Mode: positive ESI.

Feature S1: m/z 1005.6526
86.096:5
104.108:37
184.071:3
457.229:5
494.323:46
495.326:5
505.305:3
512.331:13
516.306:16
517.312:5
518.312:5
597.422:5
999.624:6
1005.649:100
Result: Low-mass fragments fit 104.108 C5H14NO+, 86.096 C5H12N+. Possible markers: 104.108 (choline).

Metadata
Source: Homo sapiens
Instrument: 6545 Q-TOF LC/MS
Project: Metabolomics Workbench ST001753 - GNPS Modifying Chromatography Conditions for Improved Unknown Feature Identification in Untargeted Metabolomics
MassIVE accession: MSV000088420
